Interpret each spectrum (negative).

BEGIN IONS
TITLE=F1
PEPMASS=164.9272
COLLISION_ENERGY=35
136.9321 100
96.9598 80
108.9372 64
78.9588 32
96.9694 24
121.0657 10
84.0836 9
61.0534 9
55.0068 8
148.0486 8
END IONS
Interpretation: Likely inorganic or metal-containing ion. (p = 0.80). Retention 722 s.

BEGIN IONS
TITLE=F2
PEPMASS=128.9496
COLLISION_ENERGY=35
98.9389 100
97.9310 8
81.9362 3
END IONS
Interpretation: Likely inorganic or metal-containing ion. (p = 0.80). Retention 722 s.

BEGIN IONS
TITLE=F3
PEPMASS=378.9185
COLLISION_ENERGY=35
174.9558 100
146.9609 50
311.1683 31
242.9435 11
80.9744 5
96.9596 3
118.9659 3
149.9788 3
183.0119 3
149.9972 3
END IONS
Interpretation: Likely inorganic or metal-containing ion. (p = 0.80). Retention 722 s.

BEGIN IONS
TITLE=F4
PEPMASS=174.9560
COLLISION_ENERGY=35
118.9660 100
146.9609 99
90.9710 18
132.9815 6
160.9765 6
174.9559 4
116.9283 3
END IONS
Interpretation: Probably not a sample metabolite as such: calcium adduct ion, CaC3H3O6-. (p = 0.89). Retention 723 s.

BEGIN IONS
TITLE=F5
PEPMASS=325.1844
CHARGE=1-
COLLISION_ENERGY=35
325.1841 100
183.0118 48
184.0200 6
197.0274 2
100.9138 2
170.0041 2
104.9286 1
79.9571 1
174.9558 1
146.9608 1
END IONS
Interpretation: Fragments: 197.0274 C9H9O3S-, 183.0118 C8H7O3S-. Tentatively 4-dodecan-6-ylbenzenesulfonic acid, CCCCCCC(CCCCC)c1ccc(S(=O)(=O)O)cc1 or a related isomer (C18H30O3S, [M-H]-). Likely class: Benzene and substituted derivatives. (p = 0.52). Retention 723 s.
Ranked candidates for C18H30O3S [M-H]-: 4-dodecan-3-ylbenzenesulfonic acid, CCCCCCCCCC(CC)c1ccc(S(=O)(=O)O)cc1: 0.30 | 4-dodecan-2-ylbenzenesulfonic acid, CCCCCCCCCCC(C)c1ccc(S(=O)(=O)O)cc1: 0.09 | 4-dodecan-6-ylbenzenesulfonic acid, CCCCCCC(CCCCC)c1ccc(S(=O)(=O)O)cc1: 0.03 | 4-(4,6,8-trimethylnonan-3-yl)benzenesulfonic acid, CCC(c1ccc(S(=O)(=O)O)cc1)C(C)CC(C)CC(C)C: 0.03 | not listed: 0.55

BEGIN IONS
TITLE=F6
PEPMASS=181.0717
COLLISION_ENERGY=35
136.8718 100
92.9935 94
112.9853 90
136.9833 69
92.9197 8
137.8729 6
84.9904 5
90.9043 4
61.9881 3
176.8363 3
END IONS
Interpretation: Ion formula probably C6H13O6-. Some main peaks are unassigned, so the spectrum may be mixed. The spectrum may be mixed. Retention 723 s.

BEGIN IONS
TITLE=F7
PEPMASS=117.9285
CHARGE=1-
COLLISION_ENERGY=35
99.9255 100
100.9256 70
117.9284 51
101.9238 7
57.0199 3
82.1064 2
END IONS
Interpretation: Likely inorganic or metal-containing ion. A better scan would help confirm this. (p = 0.78). Retention 724 s.

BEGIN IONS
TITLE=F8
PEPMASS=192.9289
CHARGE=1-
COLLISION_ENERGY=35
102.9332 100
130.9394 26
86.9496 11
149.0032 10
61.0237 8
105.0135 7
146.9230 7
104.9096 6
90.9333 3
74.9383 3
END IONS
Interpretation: Likely inorganic or metal-containing ion. (p = 0.80). Retention 724 s.

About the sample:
Organism: Homo sapiens
MS platform: Thermo Fusion Tribrid Orbitrap
Treatment: before FMT-AID
Material: colon biopsy
Clinical group: ulcerative colitis
This injection: factor: Pre-FMT; chromatography: Reversed phase; ACQUITY UPLC CSH C18 (100 x 1 mm, 1.7 um); sample source: Biopsy
Study: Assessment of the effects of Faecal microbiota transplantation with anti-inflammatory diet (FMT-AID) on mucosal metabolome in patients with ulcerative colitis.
